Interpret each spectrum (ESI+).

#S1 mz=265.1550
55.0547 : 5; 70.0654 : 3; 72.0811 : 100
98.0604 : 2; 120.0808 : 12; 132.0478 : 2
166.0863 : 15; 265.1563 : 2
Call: [M+H]+ of C14H20N2O3; probably Valylphenylalanine, CC(C)C(N)C(=O)NC(Cc1ccccc1)C(=O)O or a near isomer. Likely class: Carboxylic acids and derivatives. Retention time: 157 s.
Chance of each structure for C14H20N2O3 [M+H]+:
Valylphenylalanine, CC(C)C(N)C(=O)NC(Cc1ccccc1)C(=O)O: 38%
something else: 62%

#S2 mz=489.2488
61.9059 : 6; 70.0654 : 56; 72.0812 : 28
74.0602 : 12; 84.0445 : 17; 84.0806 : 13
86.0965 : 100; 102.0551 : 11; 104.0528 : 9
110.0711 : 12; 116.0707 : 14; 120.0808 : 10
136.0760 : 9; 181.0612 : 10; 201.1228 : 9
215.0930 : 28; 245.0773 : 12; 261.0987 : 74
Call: Small ions: 116.0707 C5H10NO2+, 86.0965 C5H12N+, 84.0445 C4H6NO+, 72.0812 C4H10N+, 70.0654 C4H8N+. Candidate ion formulas, none certain: C28H33N4O4+ (84% of fragment height); C21H33N10O2S+ (91% of fragment height). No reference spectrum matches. Retention time: 157 s.

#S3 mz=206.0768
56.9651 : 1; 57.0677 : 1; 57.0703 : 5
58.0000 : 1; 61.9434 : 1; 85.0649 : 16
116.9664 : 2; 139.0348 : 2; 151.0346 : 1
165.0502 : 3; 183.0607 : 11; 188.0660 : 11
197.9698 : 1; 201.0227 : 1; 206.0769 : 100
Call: Losses from the precursor: H2O to 188.0660. No confident formula. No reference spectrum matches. Retention time: 139 s.

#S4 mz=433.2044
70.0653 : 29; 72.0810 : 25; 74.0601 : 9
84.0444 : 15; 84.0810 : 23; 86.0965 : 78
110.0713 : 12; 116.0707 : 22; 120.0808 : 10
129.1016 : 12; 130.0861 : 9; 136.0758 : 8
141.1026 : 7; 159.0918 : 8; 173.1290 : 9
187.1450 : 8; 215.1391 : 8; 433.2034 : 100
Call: Tentative composition C19H30N4NaO6+. This ion alone may not settle the call. Retention time: 139 s.

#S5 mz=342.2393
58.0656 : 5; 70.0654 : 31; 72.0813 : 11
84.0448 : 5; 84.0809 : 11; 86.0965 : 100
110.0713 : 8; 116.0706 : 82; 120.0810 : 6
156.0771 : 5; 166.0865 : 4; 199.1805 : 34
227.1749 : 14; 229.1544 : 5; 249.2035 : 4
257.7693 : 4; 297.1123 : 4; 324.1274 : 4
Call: Tentatively Ile-Ile-Pro, CCC(C)C(N)C(=O)NC(C(=O)N1CCCC1C(=O)O)C(C)CC or a related isomer (C17H31N3O4, [M+H]+). Likely class: Carboxylic acids and derivatives. Retention time: 147 s.
Chance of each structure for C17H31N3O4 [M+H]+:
Ile-Ile-Pro, CCC(C)C(N)C(=O)NC(C(=O)N1CCCC1C(=O)O)C(C)CC: 25%
Ile-Leu-Pro, CCC(C)C(N)C(=O)NC(CC(C)C)C(=O)N1CCCC1C(=O)O: 8%
Leu-Ile-Pro, CCC(C)C(NC(=O)C(N)CC(C)C)C(=O)N1CCCC1C(=O)O: 5%
Leu-Leu-Pro, CC(C)CC(N)C(=O)NC(CC(C)C)C(=O)N1CCCC1C(=O)O: 5%
something else: 57%

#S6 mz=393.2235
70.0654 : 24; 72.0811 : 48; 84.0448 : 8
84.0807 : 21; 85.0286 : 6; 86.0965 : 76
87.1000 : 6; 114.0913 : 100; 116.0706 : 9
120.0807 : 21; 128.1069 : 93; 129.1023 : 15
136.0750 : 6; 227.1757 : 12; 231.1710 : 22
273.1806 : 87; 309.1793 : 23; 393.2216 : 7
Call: Losses from the precursor: C6H10O5 to 231.1710. Peaks explained: 273.1806 C13H25N2O4+, 128.1069 C7H14NO+, 114.0913 C6H12NO+, 86.0965 C5H12N+, 72.0811 C4H10N+, 70.0654 C4H8N+. C17H33N2O8+; most likely C17H32N2O8 as [M+H]+. No structure assigned. Retention time: 152 s.

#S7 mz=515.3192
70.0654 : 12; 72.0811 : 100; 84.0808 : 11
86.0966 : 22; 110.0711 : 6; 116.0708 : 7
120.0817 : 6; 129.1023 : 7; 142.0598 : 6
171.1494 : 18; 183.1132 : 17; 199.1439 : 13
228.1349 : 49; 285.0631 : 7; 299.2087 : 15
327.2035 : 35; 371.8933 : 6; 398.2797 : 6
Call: Fragments: 327.2035 C15H27N4O4+, 228.1349 C10H18N3O3+, 86.0966 C5H12N+, 72.0811 C4H10N+. C23H43N6O7+; most likely C23H42N6O7 as [M+H]+. No structure assigned. Likely class: Carboxylic acids and derivatives. Retention time: 134 s.
Chance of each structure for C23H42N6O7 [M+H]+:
CC(NC(=O)C(NC(=O)C(C)NC(=O)CNC(=O)C(NC(=O)C(N)C(C)C)C(C)C)C(C)C)C(=O)O (in silico): 13%
something else: 87%

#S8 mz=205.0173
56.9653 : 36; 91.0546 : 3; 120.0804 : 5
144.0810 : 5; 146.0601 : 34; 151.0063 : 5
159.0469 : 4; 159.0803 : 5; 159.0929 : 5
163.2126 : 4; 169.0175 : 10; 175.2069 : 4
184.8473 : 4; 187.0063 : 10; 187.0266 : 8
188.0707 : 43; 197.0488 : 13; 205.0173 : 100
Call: Losses from the precursor: H2O to 187.0063. No confident formula. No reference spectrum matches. Retention time: 151 s.

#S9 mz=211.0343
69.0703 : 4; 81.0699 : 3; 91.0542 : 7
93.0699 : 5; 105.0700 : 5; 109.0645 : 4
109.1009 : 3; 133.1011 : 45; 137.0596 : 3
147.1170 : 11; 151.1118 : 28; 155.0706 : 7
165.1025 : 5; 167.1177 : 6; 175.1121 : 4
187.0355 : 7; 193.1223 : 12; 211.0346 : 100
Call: No confident formula. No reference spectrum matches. Retention time: 152 s.

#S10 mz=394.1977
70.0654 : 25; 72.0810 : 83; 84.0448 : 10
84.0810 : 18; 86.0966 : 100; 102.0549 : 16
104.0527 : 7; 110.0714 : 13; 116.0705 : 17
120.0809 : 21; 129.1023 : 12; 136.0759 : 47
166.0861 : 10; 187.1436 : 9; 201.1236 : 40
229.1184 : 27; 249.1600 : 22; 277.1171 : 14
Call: Tentatively Glu-Val-Phe, CC(C)C(NC(=O)C(N)CCC(=O)O)C(=O)NC(Cc1ccccc1)C(=O)O or a related isomer (C19H27N3O6, [M+H]+). Retention time: 146 s.

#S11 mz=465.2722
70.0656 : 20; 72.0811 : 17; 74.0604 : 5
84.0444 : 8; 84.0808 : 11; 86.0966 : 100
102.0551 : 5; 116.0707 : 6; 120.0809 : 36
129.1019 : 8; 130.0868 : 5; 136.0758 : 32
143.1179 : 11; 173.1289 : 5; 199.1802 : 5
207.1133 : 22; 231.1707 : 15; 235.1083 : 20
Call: Fragment formulas: 207.1133 C11H15N2O2+, 136.0758 C8H10NO+, 120.0809 C8H10N+, 86.0966 C5H12N+. Tentative composition C23H37N4O6+. Retention time: 160 s.

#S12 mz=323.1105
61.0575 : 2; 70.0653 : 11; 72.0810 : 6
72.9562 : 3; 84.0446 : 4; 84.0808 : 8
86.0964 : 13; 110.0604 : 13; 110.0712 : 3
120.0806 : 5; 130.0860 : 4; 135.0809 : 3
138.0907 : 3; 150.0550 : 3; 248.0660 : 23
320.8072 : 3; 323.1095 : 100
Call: Small ions: 110.0604 C6H8NO+, 86.0964 C5H12N+, 84.0808 C5H10N+, 72.0810 C4H10N+, 70.0653 C4H8N+. No confident formula. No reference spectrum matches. Retention time: 156 s.

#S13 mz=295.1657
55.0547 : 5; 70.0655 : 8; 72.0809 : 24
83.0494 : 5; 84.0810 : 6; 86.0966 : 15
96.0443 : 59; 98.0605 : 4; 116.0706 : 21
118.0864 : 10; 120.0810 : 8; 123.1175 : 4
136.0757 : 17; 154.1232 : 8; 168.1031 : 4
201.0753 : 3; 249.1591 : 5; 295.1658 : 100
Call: Tentative composition C15H23N2O4+. A better scan would help confirm this. Retention time: 154 s.

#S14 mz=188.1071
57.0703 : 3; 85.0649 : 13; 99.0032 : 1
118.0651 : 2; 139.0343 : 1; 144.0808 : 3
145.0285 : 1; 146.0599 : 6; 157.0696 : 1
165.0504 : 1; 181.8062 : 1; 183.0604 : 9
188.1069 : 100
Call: Losses from the precursor: C3H6 to 146.0599. C12H14NO+; most likely C12H13NO as [M+H]+. No structure assigned. Retention time: 137 s.

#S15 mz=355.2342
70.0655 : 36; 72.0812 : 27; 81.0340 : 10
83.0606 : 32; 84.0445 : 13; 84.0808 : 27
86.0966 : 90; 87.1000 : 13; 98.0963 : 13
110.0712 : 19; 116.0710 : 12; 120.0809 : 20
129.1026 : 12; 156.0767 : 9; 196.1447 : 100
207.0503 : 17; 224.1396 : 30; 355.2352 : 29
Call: Tentative composition C17H31N4O4+. This ion alone may not settle the call. Retention time: 149 s.

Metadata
Source: Homo sapiens
Instrument: Q Exactive
Sample metadata: clinical group: rheumatoid arthritis; treatment: Rox diet; material: feces; time: day 0 of diet
Project: Pilot Data - Human Rheumatoid arthritis
